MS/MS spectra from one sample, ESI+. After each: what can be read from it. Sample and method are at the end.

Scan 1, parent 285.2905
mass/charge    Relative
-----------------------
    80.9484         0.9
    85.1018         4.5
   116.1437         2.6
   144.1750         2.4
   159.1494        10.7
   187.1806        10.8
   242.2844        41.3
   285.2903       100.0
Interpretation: Mass differences fit HNCO to 242.2844. Fragment formulas: 242.2844 C16H36N+, 187.1806 C10H23N2O+, 159.1494 C8H19N2O+, 144.1750 C9H22N+, 116.1437 C7H18N+, 85.1018 C6H13+. [M+H]+ of C17H36N2O; best candidate, uncertain: 1-heptyl-1-nonylurea, CCCCCCCCCN(CCCCCCC)C(N)=O. RT 7.9 min.
Possible structures for C17H36N2O [M+H]+ (probability): 1-heptyl-1-nonylurea, CCCCCCCCCN(CCCCCCC)C(N)=O (56%) | not listed (44%)

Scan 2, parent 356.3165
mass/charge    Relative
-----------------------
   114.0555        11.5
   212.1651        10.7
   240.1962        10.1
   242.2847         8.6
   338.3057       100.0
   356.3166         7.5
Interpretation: [M+H]+ of C21H41NO3; a weak lead is 4-[hexadecyl(methyl)amino]-4-oxobutanoic acid, CCCCCCCCCCCCCCCCN(C)C(=O)CCC(=O)O or something close to it. Class: Fatty Acyls. RT 8.5 min.
Possible structures for C21H41NO3 [M+H]+ (probability): 4-[hexadecyl(methyl)amino]-4-oxobutanoic acid, CCCCCCCCCCCCCCCCN(C)C(=O)CCC(=O)O (65%) | CCCCCCCCCCCCCCCCCNC(=O)CCC(=O)O (in silico) (3%) | not listed (32%)

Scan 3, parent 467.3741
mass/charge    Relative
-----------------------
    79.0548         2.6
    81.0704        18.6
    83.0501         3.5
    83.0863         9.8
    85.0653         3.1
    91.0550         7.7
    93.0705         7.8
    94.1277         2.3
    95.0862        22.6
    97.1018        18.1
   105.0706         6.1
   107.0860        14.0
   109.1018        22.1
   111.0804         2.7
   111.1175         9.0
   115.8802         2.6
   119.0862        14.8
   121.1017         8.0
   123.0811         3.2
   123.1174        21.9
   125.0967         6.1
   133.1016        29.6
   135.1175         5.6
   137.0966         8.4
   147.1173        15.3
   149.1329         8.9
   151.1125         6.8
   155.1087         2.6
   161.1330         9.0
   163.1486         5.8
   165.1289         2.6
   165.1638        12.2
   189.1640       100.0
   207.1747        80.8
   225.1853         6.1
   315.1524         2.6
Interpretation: Formula candidates: C28H51O5+ (96% of fragment height). If C28H51O5+: fragments: 207.1747 C14H23O+, 189.1640 C14H21+, 133.1016 C10H13+, 95.0862 C7H11+. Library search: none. RT 8.5 min.

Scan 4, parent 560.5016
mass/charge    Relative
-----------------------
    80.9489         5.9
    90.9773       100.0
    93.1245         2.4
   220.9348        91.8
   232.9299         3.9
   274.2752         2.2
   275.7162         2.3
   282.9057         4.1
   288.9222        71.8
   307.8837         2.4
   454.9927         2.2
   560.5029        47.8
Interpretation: Likely inorganic or metal-containing ion. RT 14.1 min.

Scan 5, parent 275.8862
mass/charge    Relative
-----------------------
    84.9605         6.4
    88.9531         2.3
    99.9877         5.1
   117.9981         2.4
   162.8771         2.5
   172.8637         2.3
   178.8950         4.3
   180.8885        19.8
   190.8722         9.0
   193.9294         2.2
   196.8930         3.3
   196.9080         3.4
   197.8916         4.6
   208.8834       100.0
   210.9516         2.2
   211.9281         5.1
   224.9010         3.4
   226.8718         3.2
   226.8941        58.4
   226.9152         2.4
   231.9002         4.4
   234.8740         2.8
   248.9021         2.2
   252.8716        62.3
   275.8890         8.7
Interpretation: Likely inorganic or metal-containing ion. RT 14.2 min.

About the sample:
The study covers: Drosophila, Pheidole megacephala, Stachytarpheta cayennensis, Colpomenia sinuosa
Instrument: Q Exactive
Preparation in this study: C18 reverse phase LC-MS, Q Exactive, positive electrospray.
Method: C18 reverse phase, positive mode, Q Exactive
Latitude and longitude as deposited: 21.63 N, 158.04 W
Material: insect
Extract: methanol-water (4:1)
Data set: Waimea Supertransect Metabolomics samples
